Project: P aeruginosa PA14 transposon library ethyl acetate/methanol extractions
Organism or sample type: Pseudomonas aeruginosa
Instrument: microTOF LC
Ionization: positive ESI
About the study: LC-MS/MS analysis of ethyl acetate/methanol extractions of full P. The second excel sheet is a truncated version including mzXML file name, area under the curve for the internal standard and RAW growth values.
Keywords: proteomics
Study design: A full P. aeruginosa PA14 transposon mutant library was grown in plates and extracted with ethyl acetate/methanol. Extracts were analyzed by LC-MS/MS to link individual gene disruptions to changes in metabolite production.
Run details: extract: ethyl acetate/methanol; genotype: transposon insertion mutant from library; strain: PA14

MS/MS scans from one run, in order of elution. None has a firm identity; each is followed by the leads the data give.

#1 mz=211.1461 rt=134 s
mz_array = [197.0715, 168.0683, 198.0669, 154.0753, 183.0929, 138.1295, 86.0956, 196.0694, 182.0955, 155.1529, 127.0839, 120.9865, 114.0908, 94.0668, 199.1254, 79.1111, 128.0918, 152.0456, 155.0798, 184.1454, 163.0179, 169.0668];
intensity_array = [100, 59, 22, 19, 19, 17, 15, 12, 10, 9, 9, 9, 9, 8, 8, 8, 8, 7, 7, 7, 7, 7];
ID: Ion formula probably C11H19N2O2+. A better scan would help confirm this. Some main peaks are unassigned, so the spectrum may be mixed.

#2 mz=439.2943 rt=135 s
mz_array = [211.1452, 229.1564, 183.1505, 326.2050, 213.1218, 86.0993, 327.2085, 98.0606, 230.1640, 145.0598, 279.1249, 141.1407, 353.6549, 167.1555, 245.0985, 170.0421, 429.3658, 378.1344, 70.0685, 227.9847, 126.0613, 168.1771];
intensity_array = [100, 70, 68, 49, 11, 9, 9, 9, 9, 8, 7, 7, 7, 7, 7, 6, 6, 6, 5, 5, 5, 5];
ion = ["C11H19N2O2+", "", "C10H19N2O+", "C16H28N3O4+", "", "", "", "C5H8NO+", "C14H20N3+", "C5H9N2O3+", "C15H19O5+", "", "", "C10H19N2+", "", "", "", "", "", "", "", ""]
ID: C22H39N4O5+; most likely C22H38N4O5 as [M+H]+. No structure assigned. A better scan would help confirm this. Estimated probability 0.90.
Candidates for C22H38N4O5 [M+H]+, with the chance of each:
  CCC(C)C(N)C(=O)N1CCCC1C(=O)NC(CC(C)C)C(=O)N1CCCC1C(=O)O (in silico), p=0.06
  CC(C)CC(N)C(=O)N1CCCC1C(=O)NC(CC(C)C)C(=O)N1CCCC1C(=O)O (in silico), p=0.06
  CCC(C)C(NC(=O)C1CCCN1C(=O)C(N)CC(C)C)C(=O)N1CCCC1C(=O)O (in silico), p=0.04
  not listed, p=0.84

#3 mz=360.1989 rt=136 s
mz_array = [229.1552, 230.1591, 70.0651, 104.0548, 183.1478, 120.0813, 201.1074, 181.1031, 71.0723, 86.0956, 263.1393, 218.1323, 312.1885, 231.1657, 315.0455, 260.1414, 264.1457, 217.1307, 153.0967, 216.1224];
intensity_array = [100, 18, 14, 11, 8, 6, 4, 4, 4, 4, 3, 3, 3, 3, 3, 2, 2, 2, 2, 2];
ion = ["C11H21N2O3+", "", "C4H8N+", "", "C10H19N2O+", "C8H10N+", "C9H17N2OS+", "", "", "", "", "", "", "", "", "", "", "", "", ""]
ID: Ion formula probably C16H30N3O4S+. A better scan would help confirm this. Estimated probability 0.69.
Candidates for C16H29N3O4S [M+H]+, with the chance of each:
  Met-Pro-Ile, CCC(C)C(NC(=O)C1CCCN1C(=O)C(N)CCSC)C(=O)O, p=0.21
  Met-Pro-Leu, CSCCC(N)C(=O)N1CCCC1C(=O)NC(CC(C)C)C(=O)O, p=0.08
  Leu-Pro-Met, CSCCC(NC(=O)C1CCCN1C(=O)C(N)CC(C)C)C(=O)O, p=0.03
  not listed, p=0.68
